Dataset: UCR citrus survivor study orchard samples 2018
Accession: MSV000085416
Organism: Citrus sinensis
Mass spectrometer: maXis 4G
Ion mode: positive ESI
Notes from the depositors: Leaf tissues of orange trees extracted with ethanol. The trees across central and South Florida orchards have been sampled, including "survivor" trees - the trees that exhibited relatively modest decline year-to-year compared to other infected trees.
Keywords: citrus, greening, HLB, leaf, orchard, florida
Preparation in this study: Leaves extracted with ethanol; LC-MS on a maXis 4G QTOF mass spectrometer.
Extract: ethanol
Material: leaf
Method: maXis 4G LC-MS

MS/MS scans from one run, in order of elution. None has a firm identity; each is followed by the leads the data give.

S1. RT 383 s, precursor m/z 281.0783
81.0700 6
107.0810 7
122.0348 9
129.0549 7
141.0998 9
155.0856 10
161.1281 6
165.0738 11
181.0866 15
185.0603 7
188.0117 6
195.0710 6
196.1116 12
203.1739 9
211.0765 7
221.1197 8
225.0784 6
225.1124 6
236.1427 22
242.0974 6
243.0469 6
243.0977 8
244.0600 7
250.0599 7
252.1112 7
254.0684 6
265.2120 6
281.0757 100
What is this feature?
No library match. No formula scored well. Fragments with one fitting formula: 155.0856 C12H11+, 129.0549 C6H9O3+, 122.0348 C5H4N3O+, 107.0810 C3H11N2O2+, 81.0700 C6H9+.

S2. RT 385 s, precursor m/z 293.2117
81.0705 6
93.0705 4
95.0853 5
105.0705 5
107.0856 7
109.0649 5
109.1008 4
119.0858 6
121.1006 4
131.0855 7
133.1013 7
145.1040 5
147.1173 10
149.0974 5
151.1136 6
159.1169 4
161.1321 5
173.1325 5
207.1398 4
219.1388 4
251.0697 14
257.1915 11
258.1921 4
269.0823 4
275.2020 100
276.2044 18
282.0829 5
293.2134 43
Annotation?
Composition C18H29O3+; not identified further. A better scan would help confirm this.

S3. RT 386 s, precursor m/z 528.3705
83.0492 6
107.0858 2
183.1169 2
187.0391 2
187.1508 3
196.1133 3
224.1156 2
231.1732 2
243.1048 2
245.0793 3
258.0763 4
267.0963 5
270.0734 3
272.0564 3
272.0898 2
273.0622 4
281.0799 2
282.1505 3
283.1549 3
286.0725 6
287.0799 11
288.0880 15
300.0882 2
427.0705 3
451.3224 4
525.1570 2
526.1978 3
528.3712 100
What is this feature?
Tentative composition C32H50NO5+. A better scan would help confirm this.

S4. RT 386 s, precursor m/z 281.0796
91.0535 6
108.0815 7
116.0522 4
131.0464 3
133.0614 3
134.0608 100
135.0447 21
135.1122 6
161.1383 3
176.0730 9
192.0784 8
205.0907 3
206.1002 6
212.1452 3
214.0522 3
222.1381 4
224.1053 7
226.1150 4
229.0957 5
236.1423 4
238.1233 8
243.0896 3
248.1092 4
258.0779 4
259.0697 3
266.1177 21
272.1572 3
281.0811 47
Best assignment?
Tentative composition C15H14NaO4+. A better scan would help confirm this. Some main peaks are unassigned, so the spectrum may be mixed.

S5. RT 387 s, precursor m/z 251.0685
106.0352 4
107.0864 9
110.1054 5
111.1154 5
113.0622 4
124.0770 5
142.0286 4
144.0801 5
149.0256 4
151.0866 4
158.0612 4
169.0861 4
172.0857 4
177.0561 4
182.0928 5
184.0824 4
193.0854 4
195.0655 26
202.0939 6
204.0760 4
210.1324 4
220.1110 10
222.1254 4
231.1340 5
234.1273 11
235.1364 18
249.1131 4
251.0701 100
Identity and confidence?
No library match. No formula scored well. Fragments with one fitting formula: 144.0801 C10H10N+.

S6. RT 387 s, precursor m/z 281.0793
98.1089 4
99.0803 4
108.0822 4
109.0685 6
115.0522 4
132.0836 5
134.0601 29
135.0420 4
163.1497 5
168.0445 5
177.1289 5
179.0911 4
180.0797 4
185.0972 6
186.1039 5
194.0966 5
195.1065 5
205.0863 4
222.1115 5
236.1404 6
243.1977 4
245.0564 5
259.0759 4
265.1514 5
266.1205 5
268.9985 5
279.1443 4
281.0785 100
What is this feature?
Tentative composition C15H14NaO4+. A better scan would help confirm this.

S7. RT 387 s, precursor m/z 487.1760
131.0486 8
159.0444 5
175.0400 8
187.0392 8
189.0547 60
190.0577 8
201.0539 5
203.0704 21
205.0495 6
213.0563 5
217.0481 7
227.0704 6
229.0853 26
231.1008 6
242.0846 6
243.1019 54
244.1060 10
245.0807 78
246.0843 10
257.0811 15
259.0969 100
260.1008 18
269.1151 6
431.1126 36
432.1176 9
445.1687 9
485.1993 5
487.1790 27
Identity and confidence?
Likely formula C29H26O7 ([M+H]+, ion C29H27O7+). (p = 0.86).
Annotated peaks: 487.1790 = precursor; 431.1126 = C25H19O7+; 259.0969 = C15H15O4+; 257.0811 = C15H13O4+; 245.0807 = C14H13O4+; 243.1019 = C15H15O3+; 231.1008 = C14H15O3+; 229.0853 = C14H13O3+; 227.0704 = C14H11O3+; 205.0495 = C11H9O4+; 203.0704 = C12H11O3+; 201.0539 = C12H9O3+; 189.0547 = C11H9O3+; 187.0392 = C11H7O3+; 159.0444 = C10H7O2+; 131.0486 = C9H7O+

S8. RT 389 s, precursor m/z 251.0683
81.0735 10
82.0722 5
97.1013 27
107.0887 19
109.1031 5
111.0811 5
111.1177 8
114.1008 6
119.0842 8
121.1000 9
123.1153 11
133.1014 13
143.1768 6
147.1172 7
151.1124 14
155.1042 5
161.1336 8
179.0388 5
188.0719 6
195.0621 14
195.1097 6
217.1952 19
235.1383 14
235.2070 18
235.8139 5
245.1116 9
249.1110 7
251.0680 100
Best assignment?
Tentative composition C11H16KO4+.

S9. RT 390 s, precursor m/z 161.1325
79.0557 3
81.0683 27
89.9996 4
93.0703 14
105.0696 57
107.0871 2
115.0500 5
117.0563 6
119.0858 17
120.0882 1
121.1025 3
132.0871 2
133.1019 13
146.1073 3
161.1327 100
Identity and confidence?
Composition C12H17+; not identified further. A better scan would help confirm this. (p = 0.98).
Annotated peaks: 161.1327 = precursor; 133.1019 = C10H13+; 119.0858 = C9H11+; 105.0696 = C8H9+; 93.0703 = C7H9+

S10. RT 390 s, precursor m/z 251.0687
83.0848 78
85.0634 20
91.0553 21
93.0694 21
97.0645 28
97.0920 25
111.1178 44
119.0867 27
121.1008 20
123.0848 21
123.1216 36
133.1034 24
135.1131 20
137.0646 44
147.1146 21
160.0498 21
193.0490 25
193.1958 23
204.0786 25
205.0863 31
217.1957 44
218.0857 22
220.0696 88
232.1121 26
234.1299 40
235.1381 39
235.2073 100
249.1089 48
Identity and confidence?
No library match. No formula scored well. Fragments with one fitting formula: 93.0694 C7H9+, 83.0848 C6H11+.

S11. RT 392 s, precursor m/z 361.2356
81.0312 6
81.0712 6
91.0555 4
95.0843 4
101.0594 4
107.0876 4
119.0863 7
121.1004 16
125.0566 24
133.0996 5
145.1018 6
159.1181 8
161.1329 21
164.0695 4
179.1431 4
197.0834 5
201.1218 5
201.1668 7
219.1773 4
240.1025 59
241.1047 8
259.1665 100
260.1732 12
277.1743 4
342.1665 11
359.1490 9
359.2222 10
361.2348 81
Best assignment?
Tentative composition C20H34NaO4+. A better scan would help confirm this. (p = 0.90).
Annotated peaks: 361.2348 = precursor; 259.1665 = C15H24NaO2+; 161.1329 = C12H17+; 145.1018 = C11H13+; 125.0566 = C5H10NaO2+; 121.1004 = C9H13+; 119.0863 = C9H11+; 81.0312 = C3H6NaO+

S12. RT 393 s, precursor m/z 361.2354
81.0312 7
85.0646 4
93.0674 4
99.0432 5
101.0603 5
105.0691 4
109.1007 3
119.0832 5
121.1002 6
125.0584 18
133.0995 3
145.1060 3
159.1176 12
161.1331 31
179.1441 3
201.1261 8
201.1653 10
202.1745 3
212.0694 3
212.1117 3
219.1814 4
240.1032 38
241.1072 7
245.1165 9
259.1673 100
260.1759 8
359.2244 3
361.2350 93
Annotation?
Composition C20H34NaO4+; not identified further. A better scan would help confirm this. (p = 0.90).
Annotated peaks: 361.2350 = precursor; 259.1673 = C15H24NaO2+; 161.1331 = C12H17+; 159.1176 = C12H15+; 121.1002 = C9H13+; 101.0603 = C5H9O2+; 99.0432 = C5H7O2+; 81.0312 = C3H6NaO+

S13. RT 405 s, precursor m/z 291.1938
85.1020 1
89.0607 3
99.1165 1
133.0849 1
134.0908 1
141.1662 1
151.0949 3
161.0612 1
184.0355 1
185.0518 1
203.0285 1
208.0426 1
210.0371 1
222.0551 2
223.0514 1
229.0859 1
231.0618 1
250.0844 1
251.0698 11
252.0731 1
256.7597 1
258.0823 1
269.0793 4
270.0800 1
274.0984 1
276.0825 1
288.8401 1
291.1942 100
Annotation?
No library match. No formula scored well. Fragments with one fitting formula: 99.1165 C7H15+.

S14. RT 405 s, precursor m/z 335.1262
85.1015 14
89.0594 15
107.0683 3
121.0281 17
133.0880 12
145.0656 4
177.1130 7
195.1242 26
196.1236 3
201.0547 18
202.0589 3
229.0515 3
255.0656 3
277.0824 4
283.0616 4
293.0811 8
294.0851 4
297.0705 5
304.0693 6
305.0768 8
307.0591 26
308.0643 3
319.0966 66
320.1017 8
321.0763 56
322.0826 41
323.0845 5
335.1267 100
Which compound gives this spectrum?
Tentative composition C19H20NaO4+. Another ion of the same compound would help confirm this.

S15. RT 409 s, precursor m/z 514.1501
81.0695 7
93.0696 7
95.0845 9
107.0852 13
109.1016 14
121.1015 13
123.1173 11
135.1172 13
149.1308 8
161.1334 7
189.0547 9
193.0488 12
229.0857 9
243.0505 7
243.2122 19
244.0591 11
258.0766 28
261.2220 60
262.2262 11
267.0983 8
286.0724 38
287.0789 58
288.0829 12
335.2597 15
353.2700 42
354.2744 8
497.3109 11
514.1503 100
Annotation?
Likely formula C29H23NO8 ([M+H]+, ion C29H24NO8+).

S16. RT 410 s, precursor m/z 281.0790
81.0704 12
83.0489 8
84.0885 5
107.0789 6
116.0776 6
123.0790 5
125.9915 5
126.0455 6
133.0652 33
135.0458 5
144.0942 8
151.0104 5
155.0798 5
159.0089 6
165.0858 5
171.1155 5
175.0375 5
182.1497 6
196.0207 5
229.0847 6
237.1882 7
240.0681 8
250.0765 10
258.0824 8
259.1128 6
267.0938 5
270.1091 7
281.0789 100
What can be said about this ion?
Tentative composition C15H14NaO4+. Possibly formed in the source.

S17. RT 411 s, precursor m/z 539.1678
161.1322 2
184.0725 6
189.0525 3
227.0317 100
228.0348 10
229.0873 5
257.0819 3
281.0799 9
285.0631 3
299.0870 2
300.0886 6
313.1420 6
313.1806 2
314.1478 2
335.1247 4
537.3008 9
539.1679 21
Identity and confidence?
Composition C30H28NaO8+; not identified further. A better scan would help confirm this. (p = 0.95).
Annotated peaks: 539.1679 = precursor; 335.1247 = C19H20NaO4+; 281.0799 = C17H13O4+; 227.0317 = C11H8NaO4+
Possible structures for C15H14O4 [2M+Na]+ (probability): Xanthoxyletin, COc1c2c(cc3oc(=O)ccc13)OC(C)(C)C=C2 0.15; Luvangetin, COc1c2c(cc3ccc(=O)oc13)C=CC(C)(C)O2 0.06; Yangonin, COc1ccc(C=Cc2cc(OC)cc(=O)o2)cc1 0.05; 5-Methoxyseselin, COc1cc2c(c3oc(=O)ccc13)C=CC(C)(C)O2 0.04; other 0.70

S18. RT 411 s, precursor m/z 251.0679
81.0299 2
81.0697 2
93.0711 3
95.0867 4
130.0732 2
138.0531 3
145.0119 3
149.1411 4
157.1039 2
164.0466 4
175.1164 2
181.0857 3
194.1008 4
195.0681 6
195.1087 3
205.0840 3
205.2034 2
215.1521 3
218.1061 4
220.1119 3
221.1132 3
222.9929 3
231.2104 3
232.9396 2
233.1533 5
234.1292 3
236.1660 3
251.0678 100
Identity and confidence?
Tentative composition C14H12NaO3+.

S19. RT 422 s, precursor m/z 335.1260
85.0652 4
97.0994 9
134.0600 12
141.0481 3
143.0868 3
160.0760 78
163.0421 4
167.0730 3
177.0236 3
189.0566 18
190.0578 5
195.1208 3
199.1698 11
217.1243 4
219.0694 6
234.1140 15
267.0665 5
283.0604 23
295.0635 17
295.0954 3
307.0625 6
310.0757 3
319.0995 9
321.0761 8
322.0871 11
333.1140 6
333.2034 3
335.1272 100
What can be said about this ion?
Probably not a sample metabolite as such: calcium adduct ion, CaC13H24N2O4Na+. (p = 0.51)
